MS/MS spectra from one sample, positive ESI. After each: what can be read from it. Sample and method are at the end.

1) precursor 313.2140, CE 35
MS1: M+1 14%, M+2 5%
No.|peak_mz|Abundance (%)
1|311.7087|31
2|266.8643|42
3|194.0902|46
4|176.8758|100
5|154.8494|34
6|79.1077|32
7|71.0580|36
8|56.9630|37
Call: Composition C16H34KO3+; not identified further. Another ion of the same compound would help confirm this. Much of the strong signal is not assigned to this ion. Retention time: 7.0 min.

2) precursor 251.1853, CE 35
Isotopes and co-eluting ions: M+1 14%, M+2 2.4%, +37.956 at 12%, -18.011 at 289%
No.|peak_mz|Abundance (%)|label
1|176.8758|28|
2|112.8957|7|
3|72.0186|5|
4|59.0495|100|C3H7O+
5|57.0337|14|C3H5O+
Call: [M+H]+ of C12H26O5; best candidate, uncertain: Tetrapropylene glycol, CC(O)COC(C)COC(C)COC(C)CO. Class: Organooxygen compounds. (p = 0.53). Retention time: 7.0 min.
Candidates for C12H26O5 [M+H]+, with the chance of each: Tetrapropylene glycol, CC(O)COC(C)COC(C)COC(C)CO, p=53%; CC(O)COC(C)COCC(C)OCC(C)O, p=6%; 1-[2-[2-(2-hydroxypropoxy)propoxy]propoxy]propan-2-ol, CC(O)COCC(C)OCC(C)OCC(C)O, p=5%; CC(O)COCC(C)OC(C)COCC(C)O, p=5%; 3-[3-[3-(3-hydroxypropoxy)propoxy]propoxy]propan-1-ol, OCCCOCCCOCCCOCCCO, p=5%; none of these, p=26%

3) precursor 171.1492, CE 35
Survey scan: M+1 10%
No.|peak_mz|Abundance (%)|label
1|171.1498|39|precursor
2|141.1129|14|
3|133.8489|16|
4|130.0500|16|
5|112.8958|23|
6|89.0712|54|C3H9N2O+ (C6H10 lost)
7|84.0450|20|C4H6NO+ (C5H13N lost)
8|83.0859|22|C6H11+ (C3H8N2O lost)
9|72.0448|100|C3H6NO+ (C6H13N lost)
10|55.0545|19|C4H7+
Call: [M+H]+ of C9H18N2O; best candidate, uncertain: 3-Cyclohexyl-1,1-dimethylurea, CN(C)C(=O)NC1CCCCC1. (p = 0.58). Retention time: 7.0 min.
Candidates for C9H18N2O [M+H]+, with the chance of each: 3-Cyclohexyl-1,1-dimethylurea, CN(C)C(=O)NC1CCCCC1, p=58%; N,N,4,4,6-pentamethyl-5,6-dihydro-1,3-oxazin-2-amine, CC1CC(C)(C)N=C(N(C)C)O1, p=5%; none of these, p=37%

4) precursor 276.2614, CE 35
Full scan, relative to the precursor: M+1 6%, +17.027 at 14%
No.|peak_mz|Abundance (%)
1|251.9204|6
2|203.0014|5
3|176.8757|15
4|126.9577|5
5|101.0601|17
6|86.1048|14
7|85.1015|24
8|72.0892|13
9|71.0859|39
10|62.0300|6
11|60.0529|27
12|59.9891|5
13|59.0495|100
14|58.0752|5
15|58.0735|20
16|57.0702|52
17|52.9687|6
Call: Likely formula C16H34O3 ([M+H]+, ion C16H35O3+). The selected precursor is its M+1 isotope peak. (p = 0.92). Retention time: 7.0 min.

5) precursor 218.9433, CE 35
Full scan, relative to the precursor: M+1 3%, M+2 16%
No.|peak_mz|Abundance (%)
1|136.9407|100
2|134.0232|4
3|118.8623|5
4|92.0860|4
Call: Likely inorganic or metal-containing ion. (p = 0.65). Retention time: 7.1 min.

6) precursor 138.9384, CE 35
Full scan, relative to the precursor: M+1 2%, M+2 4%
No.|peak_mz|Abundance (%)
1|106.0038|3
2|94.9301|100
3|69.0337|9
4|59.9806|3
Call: Likely inorganic or metal-containing ion. (p = 0.65). Retention time: 7.1 min.

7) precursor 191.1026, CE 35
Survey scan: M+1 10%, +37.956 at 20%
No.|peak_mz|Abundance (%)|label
1|191.1036|9|precursor
2|128.0712|100|C6H10NO2+ (CH5NO2 lost)
3|84.0810|9|C5H10N+
4|82.0656|57|C5H8N+
5|55.0544|13|C4H7+
Call: [M+H]+ of C7H14N2O4; best candidate, uncertain: 2,6-diaminopimelic acid, NC(CCCC(N)C(=O)O)C(=O)O. Class: Carboxylic acids and derivatives. (p = 0.59). Retention time: 7.0 min.
Candidates for C7H14N2O4 [M+H]+, with the chance of each: 2,6-diaminopimelic acid, NC(CCCC(N)C(=O)O)C(=O)O, p=59%; none of these, p=41%

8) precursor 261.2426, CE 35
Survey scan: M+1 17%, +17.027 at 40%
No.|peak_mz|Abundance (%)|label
1|195.8429|3|
2|160.9015|6|
3|152.8180|3|
4|150.9433|4|
5|127.0392|8|
6|114.0697|3|
7|112.8961|6|
8|109.0289|8|
9|103.0758|49|C5H11O2+
10|98.9846|25|
11|85.1016|26|C6H13+
12|84.9843|4|
13|71.0860|34|C5H11+
14|59.0495|100|C3H7O+
15|57.0702|21|C4H9+
16|50.9020|3|
Call: Tentatively 1-[2-(2-methoxyethoxy)ethoxy]decane, CCCCCCCCCCOCCOCCOC or a related isomer (C15H32O3, [M+H]+). Class: Organooxygen compounds. (p = 0.62). Retention time: 6.9 min.
Candidates for C15H32O3 [M+H]+, with the chance of each: 1-[2-(2-methoxyethoxy)ethoxy]decane, CCCCCCCCCCOCCOCCOC, p=62%; none of these, p=38%

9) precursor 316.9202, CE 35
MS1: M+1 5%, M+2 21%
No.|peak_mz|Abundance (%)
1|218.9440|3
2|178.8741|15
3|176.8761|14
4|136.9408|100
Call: Likely inorganic or metal-containing ion. (p = 0.80). Retention time: 7.1 min.

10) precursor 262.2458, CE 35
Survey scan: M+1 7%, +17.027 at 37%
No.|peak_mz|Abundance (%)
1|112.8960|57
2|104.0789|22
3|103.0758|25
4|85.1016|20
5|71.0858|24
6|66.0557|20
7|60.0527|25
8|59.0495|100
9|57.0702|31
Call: Tentatively 1-[2-(2-methoxyethoxy)ethoxy]decane, CCCCCCCCCCOCCOCCOC or a related isomer (C15H32O3, [M+H]+). Class: Organooxygen compounds. The selected precursor is its M+1 isotope peak. (p = 0.56). Retention time: 7.0 min.

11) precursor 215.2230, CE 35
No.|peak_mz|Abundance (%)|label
1|211.8905|8|
2|150.0008|11|
3|149.9926|12|
4|149.9769|14|
5|149.9694|10|
6|127.1233|16|C7H15N2+ (C4H12N2 lost)
7|112.1125|14|C7H14N+
8|92.0007|9|
9|84.0812|100|C5H10N+
Call: Likely formula C11H26N4 ([M+H]+, ion C11H27N4+). Class: Organonitrogen compounds. This scan alone may not settle the call. (p = 0.92) The spectrum may be mixed. Retention time: 7.0 min.
Candidates for C11H26N4 [M+H]+, with the chance of each: C=NCCCNCCCCNCCCN, p=20%; 1,4,8,12-tetrazacyclopentadecane, C1CNCCCNCCNCCCNC1, p=6%; 1,4,7,11-tetrazacyclopentadecane, C1CCNCCNCCNCCCNC1, p=3%; none of these, p=71%

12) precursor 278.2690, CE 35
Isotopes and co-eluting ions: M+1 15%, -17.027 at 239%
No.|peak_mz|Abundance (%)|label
1|248.7307|2|
2|219.0574|4|
3|201.0473|3|
4|182.8239|2|
5|149.0237|6|
6|127.0393|6|
7|121.0865|15|C5H13O3+
8|109.0287|5|
9|103.0759|67|C5H11O2+
10|98.9847|10|
11|85.1016|22|C6H13+
12|83.0858|2|
13|71.0859|32|C5H11+
14|69.0338|3|
15|59.0495|100|C3H7O+
16|57.0702|37|C4H9+
Call: Tentatively 1-[2-(2-methoxyethoxy)ethoxy]decane, CCCCCCCCCCOCCOCCOC or a related isomer (C15H32O3, [M+NH4]+). Class: Organooxygen compounds. (p = 0.52). Retention time: 7.0 min.
Candidates for C15H32O3 [M+NH4]+, with the chance of each: 1-[2-(2-methoxyethoxy)ethoxy]decane, CCCCCCCCCCOCCOCCOC, p=52%; 2-(1-decoxypropan-2-yloxy)ethanol, CCCCCCCCCCOCC(C)OCCO, p=4%; none of these, p=44%

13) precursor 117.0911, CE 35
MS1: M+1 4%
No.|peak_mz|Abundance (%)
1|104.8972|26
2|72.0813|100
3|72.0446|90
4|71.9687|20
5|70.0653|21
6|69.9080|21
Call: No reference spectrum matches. No confident formula. Retention time: 7.0 min.

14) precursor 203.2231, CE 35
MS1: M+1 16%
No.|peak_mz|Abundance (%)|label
1|203.2240|9|precursor
2|129.1392|68|C7H17N2+ from *CCCCNCCCN
3|118.0380|7|
4|112.1126|100|
5|95.9196|7|
6|92.0656|7|
7|84.0813|46|C5H10N+
8|58.0653|10|C3H8N+
Call: C10H26N4, seen as [M+H]+; assigned to Spermine, NCCCNCCCCNCCCN. Class: Organonitrogen compounds. (p = 0.92). Retention time: 7.1 min.
Candidates for C10H26N4 [M+H]+, with the chance of each: Spermine, NCCCNCCCCNCCCN, p=92%; none of these, p=8%

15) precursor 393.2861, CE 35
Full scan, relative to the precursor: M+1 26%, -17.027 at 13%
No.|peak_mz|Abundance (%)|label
1|376.2606|100|C21H34N3O3+ (NH3 lost)
2|309.8591|6|
3|302.1876|11|
4|267.1678|6|
5|266.2607|6|C16H32N3+
6|263.2270|7|
7|178.8737|9|
8|154.1049|6|
9|124.8743|7|
10|57.0700|7|C4H9+
11|54.9528|6|
Call: [M+NH4]+ of C21H33N3O3; best candidate, uncertain: CC(C)(C)C(=O)Nc1cc(NC(=O)C(C)(C)C)cc(NC(=O)C(C)(C)C)c1. Class: Benzene and substituted derivatives. This scan alone may not settle the call. (p = 0.55). Retention time: 7.1 min.
Candidates for C21H33N3O3 [M+NH4]+, with the chance of each: CC(C)(C)C(=O)Nc1cc(NC(=O)C(C)(C)C)cc(NC(=O)C(C)(C)C)c1, p=55%; none of these, p=45%

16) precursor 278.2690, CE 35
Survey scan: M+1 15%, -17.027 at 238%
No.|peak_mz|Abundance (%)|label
1|219.0576|3|
2|192.0314|3|
3|180.8721|3|
4|178.8738|34|
5|176.8762|17|
6|149.0239|7|
7|127.0394|3|
8|122.0411|3|
9|121.8494|2|
10|121.0865|15|C5H13O3+
11|103.0758|83|C5H11O2+
12|98.9843|3|
13|96.9280|9|
14|95.0866|3|
15|94.9298|7|
16|85.1017|27|C6H13+
17|71.0859|30|C5H11+
18|63.9361|2|
19|59.0495|100|C3H7O+
20|57.0702|38|C4H9+
Call: Tentatively 1-[2-(2-methoxyethoxy)ethoxy]decane, CCCCCCCCCCOCCOCCOC or a related isomer (C15H32O3, [M+NH4]+). Class: Organooxygen compounds. (p = 0.50). Retention time: 7.1 min.
Candidates for C15H32O3 [M+NH4]+, with the chance of each: 1-[2-(2-methoxyethoxy)ethoxy]decane, CCCCCCCCCCOCCOCCOC, p=50%; 2-(1-decoxypropan-2-yloxy)ethanol, CCCCCCCCCCOCC(C)OCCO, p=4%; none of these, p=46%

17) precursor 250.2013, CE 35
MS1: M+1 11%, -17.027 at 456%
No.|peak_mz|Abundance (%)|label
1|248.2883|5|
2|176.8757|15|
3|157.1228|10|C9H17O2+ (C3H11NO2 lost)
4|115.0756|8|C6H11O2+
5|112.0223|5|
6|99.0809|9|C6H11O+
7|94.9299|9|
8|83.0547|6|
9|59.0495|37|C3H7O+
10|57.0339|100|C3H5O+
11|56.9468|6|
Call: Ion formula probably C12H28NO4+. (p = 0.67). Retention time: 7.0 min.
Candidates for C12H24O4 [M+NH4]+, with the chance of each: C=CCOCC(C)OCC(C)OCC(C)O, p=31%; 2-[2-(2-prop-2-enoxypropoxy)propoxy]propan-1-ol, C=CCOC(C)COC(C)COC(C)CO, p=5%; none of these, p=64%

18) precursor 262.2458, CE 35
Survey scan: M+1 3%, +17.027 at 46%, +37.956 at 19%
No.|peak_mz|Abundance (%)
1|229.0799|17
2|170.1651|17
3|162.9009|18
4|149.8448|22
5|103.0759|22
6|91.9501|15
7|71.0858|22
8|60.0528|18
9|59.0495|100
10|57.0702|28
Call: Likely formula C15H32O3 ([M+H]+, ion C15H33O3+). The selected precursor is its M+1 isotope peak. (p = 0.77). Retention time: 7.0 min.

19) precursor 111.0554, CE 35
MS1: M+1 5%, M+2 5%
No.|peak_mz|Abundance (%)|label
1|111.0559|93|precursor
2|89.8722|19|
3|83.0607|53|C4H7N2+ (CO lost)
4|82.0531|100|
5|55.0339|16|
Call: Likely formula C5H6N2O ([M+H]+, ion C5H7N2O+). (p = 0.83). Retention time: 7.0 min.
Candidates for C5H6N2O [M+H]+, with the chance of each: Imidazole-4-acetaldehyde, O=CCc1c[nH]cn1, p=48%; 1H-pyridazine-2-carbaldehyde, O=CN1C=CC=CN1, p=3%; none of these, p=49%

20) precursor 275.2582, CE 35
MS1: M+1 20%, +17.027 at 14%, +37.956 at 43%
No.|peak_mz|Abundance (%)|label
1|176.8760|100|
2|136.9408|3|
3|117.0914|4|
4|94.9301|27|
5|85.1016|33|C6H13+
6|71.0859|42|C5H11+
7|59.0495|91|C3H7O+
8|57.0702|43|C4H9+
Call: Likely formula C16H34O3 ([M+H]+, ion C16H35O3+). (p = 0.99). Retention time: 7.2 min.
Candidates for C16H34O3 [M+H]+, with the chance of each: 1-(1-decoxypropan-2-yloxy)propan-2-ol, CCCCCCCCCCOCC(C)OCC(C)O, p=17%; 2-(2-decoxypropoxy)propan-1-ol, CCCCCCCCCCOC(C)COC(C)CO, p=4%; none of these, p=79%

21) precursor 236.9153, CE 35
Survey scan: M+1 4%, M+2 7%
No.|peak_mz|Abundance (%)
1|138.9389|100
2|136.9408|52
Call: Likely inorganic or metal-containing ion. (p = 0.80). Retention time: 7.1 min.

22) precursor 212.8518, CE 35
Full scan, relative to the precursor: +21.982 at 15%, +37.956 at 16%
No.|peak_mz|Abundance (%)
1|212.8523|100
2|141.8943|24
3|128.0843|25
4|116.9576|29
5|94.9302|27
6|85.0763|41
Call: Likely inorganic or metal-containing ion. This scan alone may not settle the call. (p = 0.78). Retention time: 7.0 min.

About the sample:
Source: Vibrio cholerae
Mass spectrometer: Thermo Fusion Orbitrap
Sample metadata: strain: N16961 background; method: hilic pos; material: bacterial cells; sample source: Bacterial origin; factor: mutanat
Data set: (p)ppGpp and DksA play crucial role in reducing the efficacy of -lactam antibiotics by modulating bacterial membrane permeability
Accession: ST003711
